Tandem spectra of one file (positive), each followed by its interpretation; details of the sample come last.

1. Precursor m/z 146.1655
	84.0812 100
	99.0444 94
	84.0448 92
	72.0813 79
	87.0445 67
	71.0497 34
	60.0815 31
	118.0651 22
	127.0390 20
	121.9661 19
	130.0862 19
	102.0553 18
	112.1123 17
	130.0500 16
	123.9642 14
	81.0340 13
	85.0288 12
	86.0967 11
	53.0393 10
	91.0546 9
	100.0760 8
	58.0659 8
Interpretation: The ion is C7H20N3+. Much of the strong signal is not assigned to this ion. Retention 1.1 min.

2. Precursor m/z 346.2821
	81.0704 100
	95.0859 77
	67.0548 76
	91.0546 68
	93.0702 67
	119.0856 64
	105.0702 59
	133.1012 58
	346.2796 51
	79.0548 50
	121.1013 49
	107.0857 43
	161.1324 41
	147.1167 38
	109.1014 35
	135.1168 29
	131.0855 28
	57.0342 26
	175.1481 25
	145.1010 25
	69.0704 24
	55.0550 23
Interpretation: Best ion formula, uncertain: C23H37O2+. The selected precursor is its M+1 isotope peak. Confidence 0.89. Retention 3.5 min.

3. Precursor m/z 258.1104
	104.1073 100 C5H14NO+
	84.0812 31 C5H10N+
	86.0968 28 C5H12N+
	70.0657 27 C4H8N+
	258.1099 24 C8H21NO6P+ (precursor)
	124.9998 23 C2H6O4P+
	72.0813 12 C4H10N+
	184.0732 10 C5H15NO4P+ (loss of C3H6O2)
	129.1022 9
	60.0815 9 C3H10N+
	84.0449 8 C4H6NO+
	105.1106 6
	256.2631 5
	110.0715 3
	98.9844 3
	130.0862 3
	55.0550 3
	147.1126 3
	74.0606 3
	56.0502 3
	83.0609 2
	175.1190 2
Interpretation: The ion is C8H21NO6P+. Confidence 0.92. Retention 0.6 min.

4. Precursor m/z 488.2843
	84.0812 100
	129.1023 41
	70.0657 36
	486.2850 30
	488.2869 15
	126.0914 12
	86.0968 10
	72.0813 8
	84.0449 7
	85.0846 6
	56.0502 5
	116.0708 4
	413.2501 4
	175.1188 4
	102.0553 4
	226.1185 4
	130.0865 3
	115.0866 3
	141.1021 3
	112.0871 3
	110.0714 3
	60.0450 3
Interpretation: Fragments with one fitting formula: 86.0968 C5H12N+, 84.0812 C5H10N+, 84.0449 C4H6NO+, 72.0813 C4H10N+, 70.0657 C4H8N+. Often a marker: 84.0812 (lysine or pipecolate immonium), 70.0657 (proline immonium); isomers are possible. No formula scored well. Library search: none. Retention 0.5 min.

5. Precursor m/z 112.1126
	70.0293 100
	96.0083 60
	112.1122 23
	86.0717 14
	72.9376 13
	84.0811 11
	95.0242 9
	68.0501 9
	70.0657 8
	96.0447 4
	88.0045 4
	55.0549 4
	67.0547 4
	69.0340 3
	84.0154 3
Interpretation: Best ion formula, uncertain: C7H14N+. The call may need more than this one scan. Much of the strong signal is not assigned to this ion. Retention 1.0 min.

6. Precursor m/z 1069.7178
	184.0733 100
	104.1073 82 C5H14NO+
	86.0969 47 C5H12N+
	522.3553 33
	548.3712 31
	124.9999 28
	523.3586 9
	549.3743 9
	185.0769 5
	1069.7194 4 C52H108N2NaO14P2+ (precursor)
	98.9845 4
	105.1106 4
	504.3449 3
	530.3614 2
	572.3697 2
	496.3392 2
	87.1001 2
Interpretation: Likely the lipid LPC 18:0 (C26H54NO7P, [2M+Na]+). This ion alone may not settle the call. Confidence 0.84. Retention 3.0 min.

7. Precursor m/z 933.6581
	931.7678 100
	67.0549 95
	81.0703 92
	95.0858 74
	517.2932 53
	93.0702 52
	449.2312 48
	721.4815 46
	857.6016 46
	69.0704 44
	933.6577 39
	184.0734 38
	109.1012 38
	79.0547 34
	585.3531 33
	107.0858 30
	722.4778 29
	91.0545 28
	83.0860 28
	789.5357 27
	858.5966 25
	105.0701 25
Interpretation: Fragments with one fitting formula: 109.1012 C8H13+, 107.0858 C8H11+, 105.0701 C8H9+, 95.0858 C7H11+, 93.0702 C7H9+, 91.0545 C7H7+, 83.0860 C6H11+, 81.0703 C6H9+, 79.0547 C6H7+, 69.0704 C5H9+, 67.0549 C5H7+. Often a marker: 91.0545 (benzyl or tropylium); isomers are possible. No formula scored well. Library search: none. Retention 5.2 min.

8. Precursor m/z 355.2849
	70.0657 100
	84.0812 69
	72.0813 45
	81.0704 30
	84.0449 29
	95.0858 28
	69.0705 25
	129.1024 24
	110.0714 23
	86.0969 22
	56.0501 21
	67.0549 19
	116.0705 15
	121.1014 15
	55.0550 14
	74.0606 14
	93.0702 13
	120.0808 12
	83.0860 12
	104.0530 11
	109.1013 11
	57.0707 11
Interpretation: Fragments with one fitting formula: 121.1014 C9H13+, 120.0808 C8H10N+, 116.0705 C5H10NO2+, 110.0714 C5H8N3+, 109.1013 C8H13+, 95.0858 C7H11+, 93.0702 C7H9+, 86.0969 C5H12N+, 84.0812 C5H10N+, 84.0449 C4H6NO+, 83.0860 C6H11+, 81.0704 C6H9+, 74.0606 C3H8NO+, 72.0813 C4H10N+, 70.0657 C4H8N+, 69.0705 C5H9+, 67.0549 C5H7+, 57.0707 C4H9+, 56.0501 C3H6N+, 55.0550 C4H7+. Often a marker: 110.0714 (histidine immonium), 86.0969 (leucine or isoleucine immonium), 84.0812 (lysine or pipecolate immonium); isomers are possible. No formula scored well. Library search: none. Retention 1.5 min.

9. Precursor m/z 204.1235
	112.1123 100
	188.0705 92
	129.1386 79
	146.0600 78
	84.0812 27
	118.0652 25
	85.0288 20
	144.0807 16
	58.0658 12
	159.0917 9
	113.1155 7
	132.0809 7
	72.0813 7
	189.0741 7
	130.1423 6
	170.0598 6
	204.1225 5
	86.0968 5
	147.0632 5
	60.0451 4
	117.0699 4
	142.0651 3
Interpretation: The ion is C9H18NO4+. Much of the strong signal is not assigned to this ion. Retention 1.0 min.

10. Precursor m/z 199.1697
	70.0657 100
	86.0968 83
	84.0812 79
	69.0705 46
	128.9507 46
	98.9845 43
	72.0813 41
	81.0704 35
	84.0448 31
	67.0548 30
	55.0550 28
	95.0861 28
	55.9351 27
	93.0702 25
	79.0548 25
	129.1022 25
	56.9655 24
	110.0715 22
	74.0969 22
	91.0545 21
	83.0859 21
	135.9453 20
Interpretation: Fragments with one fitting formula: 95.0861 C7H11+, 83.0859 C6H11+, 81.0704 C6H9+, 69.0705 C5H9+, 67.0548 C5H7+, 55.0550 C4H7+. No formula scored well. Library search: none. Retention 0.9 min.

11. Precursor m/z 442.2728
	70.0657 100 C4H8N+
	72.0813 82 C4H10N+
	206.1174 71 C12H16NO2+
	442.2697 68 C25H36N3O4+ (precursor)
	107.0494 57 C7H7O+
	86.0969 55 C5H12N+
	84.0812 40 C5H10N+
	129.1022 22 C6H13N2O+
	84.0449 15 C4H6NO+
	110.0715 14 C5H8N3+
	205.1336 13 C12H17N2O+
	120.0808 12 C8H10N+
	207.1215 9
	56.0502 8 C3H6N+
	60.0451 7 C2H6NO+
	116.0707 7 C5H10NO2+
	149.0597 6 C9H9O2+
	102.0551 6 C4H8NO2+
	74.0606 5 C3H8NO+
	100.0759 5 C5H10NO+
	71.0690 5
	112.1121 4 C7H14N+
Interpretation: Likely formula C25H35N3O4 ([M+H]+, ion C25H36N3O4+). Class: Phenols. Confidence 0.82. Retention 2.3 min.
Ranked candidates for C25H35N3O4 [M+H]+: NCCCCN(CCCNC(=O)CCc1ccc(O)cc1)C(=O)CCc1ccc(O)cc1 (in silico), p=9%; O=C(CCc1ccc(O)cc1)NCCCCNCCCNC(=O)CCc1ccc(O)cc1 (in silico), p=5%; none of these, p=86%

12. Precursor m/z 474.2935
	84.0813 100 C5H10N+
	70.0657 71 C4H8N+
	86.0968 51 C5H12N+
	129.1023 37 C6H13N2O+
	84.0448 24 C4H6NO+
	474.2929 20 C21H40N5O7+ (precursor)
	72.0813 15 C4H10N+
	110.0714 8 C5H8N3+
	116.0709 7 C5H10NO2+
	126.0915 7 C7H12NO+
	102.0553 7 C4H8NO2+
	254.1492 7 C12H20N3O3+
	60.0451 6 C2H6NO+
	56.0503 6 C3H6N+
	98.0603 6 C5H8NO+
	74.0606 5 C3H8NO+
	130.0863 5 C6H12NO2+
	85.0845 4
	69.0704 4 C5H9+
	147.1128 4 C6H15N2O2+
	155.0814 4
	136.0757 4
Interpretation: Likely formula C21H39N5O7 ([M+H]+, ion C21H40N5O7+). Confidence 0.76. Retention 2.0 min.

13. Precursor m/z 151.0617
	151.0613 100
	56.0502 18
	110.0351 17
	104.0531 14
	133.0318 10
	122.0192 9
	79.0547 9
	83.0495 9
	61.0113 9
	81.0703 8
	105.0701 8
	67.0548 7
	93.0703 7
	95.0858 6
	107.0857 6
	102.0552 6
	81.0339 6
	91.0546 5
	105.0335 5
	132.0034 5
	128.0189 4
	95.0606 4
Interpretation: The ion is C6H7N4O+. Retention 7.5 min.

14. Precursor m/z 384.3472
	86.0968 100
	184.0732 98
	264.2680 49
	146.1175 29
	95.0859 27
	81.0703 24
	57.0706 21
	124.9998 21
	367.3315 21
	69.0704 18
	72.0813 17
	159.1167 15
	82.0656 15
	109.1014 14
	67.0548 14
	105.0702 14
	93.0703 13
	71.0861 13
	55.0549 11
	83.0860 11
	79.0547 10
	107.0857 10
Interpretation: Fragments with one fitting formula: 159.1167 C12H15+, 109.1014 C8H13+, 107.0857 C8H11+, 105.0702 C8H9+, 95.0859 C7H11+, 93.0703 C7H9+, 86.0968 C5H12N+, 83.0860 C6H11+, 82.0656 C5H8N+, 81.0703 C6H9+, 79.0547 C6H7+, 72.0813 C4H10N+, 71.0861 C5H11+, 69.0704 C5H9+, 67.0548 C5H7+, 57.0706 C4H9+, 55.0549 C4H7+. No formula scored well. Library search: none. Retention 3.5 min.

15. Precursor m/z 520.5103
	84.0813 100 C5H10N+
	70.0657 93 C4H8N+
	129.1023 49
	86.0968 37 C5H12N+
	84.0449 28 C4H6NO+
	72.0813 27 C4H10N+
	264.2680 25 C18H34N+
	110.0715 24
	56.0502 14 C3H6N+
	102.0553 13 C4H8NO2+
	520.5079 12 C34H66NO2+ (precursor)
	55.0549 11 C4H7+
	502.4983 10 C34H64NO+ (loss of H2O)
	120.0809 9 C8H10N+
	69.0705 8 C5H9+
	60.0451 8 C2H6NO+
	280.2633 7 C18H34NO+
	81.0704 7 C6H9+
	82.0656 7 C5H8N+
	67.0548 6 C5H7+
	79.0546 6 C6H7+
	265.2722 5
Interpretation: Likely formula C34H67NO3 ([M+H-H2O]+, ion C34H66NO2+). Confidence 0.71. Retention 6.1 min.

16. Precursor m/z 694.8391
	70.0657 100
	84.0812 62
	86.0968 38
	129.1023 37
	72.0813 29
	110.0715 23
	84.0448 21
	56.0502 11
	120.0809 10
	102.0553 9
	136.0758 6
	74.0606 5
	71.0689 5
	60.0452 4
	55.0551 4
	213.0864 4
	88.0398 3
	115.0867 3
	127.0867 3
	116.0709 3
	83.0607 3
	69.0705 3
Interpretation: Fragments with one fitting formula: 120.0809 C8H10N+, 110.0715 C5H8N3+, 102.0553 C4H8NO2+, 86.0968 C5H12N+, 84.0812 C5H10N+, 84.0448 C4H6NO+, 72.0813 C4H10N+, 70.0657 C4H8N+, 56.0502 C3H6N+. Often a marker: 110.0715 (histidine immonium), 86.0968 (leucine or isoleucine immonium), 84.0812 (lysine or pipecolate immonium); isomers are possible. No formula scored well. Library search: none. Retention 6.1 min.

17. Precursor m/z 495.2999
	70.0657 100 C4H8N+
	86.0969 56 C5H12N+
	84.0812 49 C5H10N+
	495.2968 45 C28H39N4O4+ (precursor)
	72.0813 32 C4H10N+
	129.1023 21 C6H13N2O+
	110.0715 19 C5H8N3+
	84.0448 16 C4H6NO+
	112.1123 15 C7H14N+
	120.0809 15 C8H10N+
	225.0906 13 C15H13O2+
	100.0760 13 C5H10NO+
	56.0502 10 C3H6N+
	155.1178 10 C8H15N2O+
	136.0757 8 C8H10NO+
	102.0553 7 C4H8NO2+
	60.0451 6 C2H6NO+
	213.0896 6
	74.0606 5 C3H8NO+
	143.0814 5 C6H11N2O2+
	98.0604 5 C5H8NO+
	104.0532 5
Interpretation: Likely formula C28H38N4O4 ([M+H]+, ion C28H39N4O4+). Confidence 0.78. Retention 2.3 min.
Ranked candidates for C28H38N4O4 [M+H]+: O=C1CC2NCCCNCCCCN(CCCN1)C(=O)CCc1ccc(O)c(c1)Oc1ccc2cc1 (in silico), p=17%; none of these, p=83%

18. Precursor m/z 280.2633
	81.0704 100 C6H9+
	95.0859 93 C7H11+
	67.0548 74 C5H7+
	69.0705 61 C5H9+
	280.2630 55 C18H34NO+ (precursor)
	109.1014 50 C8H13+
	55.0550 50 C4H7+
	83.0859 47 C6H11+
	263.2365 45 C18H31O+ (loss of NH3)
	149.0233 36
	245.2259 34 C18H29+ (loss of H2O + NH3)
	97.1015 32 C7H13+
	57.0706 28 C4H9+
	93.0702 27 C7H9+
	121.1013 20 C9H13+
	123.1169 20 C9H15+
	133.1012 19 C10H13+
	105.0702 18 C8H9+
	79.0547 18 C6H7+
	107.0857 17 C8H11+
	147.1167 17 C11H15+
	119.0856 15 C9H11+
Interpretation: Tentatively the lipid FA 18:2 amide (C18H33NO, [M+H]+). Confidence 0.66. Retention 3.2 min.

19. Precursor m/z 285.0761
	285.0752 100 C16H13O5+ (precursor)
	85.0288 51 C4H5O2+
	242.0569 28 C14H10O4+•
	270.0517 15 C15H10O5+•
	268.2631 7
	86.0604 5
	243.0604 4
	57.0706 4
	271.0551 3
	72.0813 2
	95.0859 2
	86.0322 2
	81.0702 2
	71.0861 2
	153.0181 2 C7H5O4+
	100.0761 2
	67.0548 2
	156.0114 2
	133.0649 2
	93.0701 2
	58.0659 2
	196.1700 1
Interpretation: Tentatively Acacetin, COc1ccc(-c2cc(=O)c3c(O)cc(O)cc3o2)cc1 or a related isomer (C16H12O5, [M+H]+). Confidence 0.60. Retention 2.7 min.
Ranked candidates for C16H12O5 [M+H]+: Acacetin, COc1ccc(-c2cc(=O)c3c(O)cc(O)cc3o2)cc1, p=14%; none of these, p=86%

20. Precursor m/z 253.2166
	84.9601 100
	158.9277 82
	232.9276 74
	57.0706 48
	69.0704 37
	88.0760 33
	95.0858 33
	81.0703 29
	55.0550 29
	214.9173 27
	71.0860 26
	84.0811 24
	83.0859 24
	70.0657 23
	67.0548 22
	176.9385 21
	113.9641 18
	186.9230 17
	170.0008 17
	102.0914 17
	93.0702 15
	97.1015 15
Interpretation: Fragments with one fitting formula: 97.1015 C7H13+, 95.0858 C7H11+, 93.0702 C7H9+, 83.0859 C6H11+, 81.0703 C6H9+, 71.0860 C5H11+, 69.0704 C5H9+, 67.0548 C5H7+, 57.0706 C4H9+, 55.0550 C4H7+. No formula scored well. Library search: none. Retention 6.0 min.

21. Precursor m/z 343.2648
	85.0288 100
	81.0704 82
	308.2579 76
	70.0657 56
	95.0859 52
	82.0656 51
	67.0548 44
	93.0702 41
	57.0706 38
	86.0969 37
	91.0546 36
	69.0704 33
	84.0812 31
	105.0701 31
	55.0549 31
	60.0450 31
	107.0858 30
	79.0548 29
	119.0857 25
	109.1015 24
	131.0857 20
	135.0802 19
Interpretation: Fragments with one fitting formula: 131.0857 C10H11+, 119.0857 C9H11+, 109.1015 C8H13+, 107.0858 C8H11+, 105.0701 C8H9+, 95.0859 C7H11+, 93.0702 C7H9+, 91.0546 C7H7+, 86.0969 C5H12N+, 85.0288 C4H5O2+, 84.0812 C5H10N+, 82.0656 C5H8N+, 81.0704 C6H9+, 79.0548 C6H7+, 70.0657 C4H8N+, 69.0704 C5H9+, 67.0548 C5H7+, 60.0450 C2H6NO+, 57.0706 C4H9+, 55.0549 C4H7+. Often a marker: 91.0546 (benzyl or tropylium), 86.0969 (leucine or isoleucine immonium), 84.0812 (lysine or pipecolate immonium); isomers are possible. No formula scored well. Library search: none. Retention 2.5 min.

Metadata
Organism: Mus musculus
MS platform: Q Exactive Plus
Preparation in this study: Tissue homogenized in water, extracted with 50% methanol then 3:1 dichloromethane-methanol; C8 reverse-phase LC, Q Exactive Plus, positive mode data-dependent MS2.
Time: 10 days of treatment
Treatment: carnitine
Intestine segment position: B
Material: large intestine tissue
Health: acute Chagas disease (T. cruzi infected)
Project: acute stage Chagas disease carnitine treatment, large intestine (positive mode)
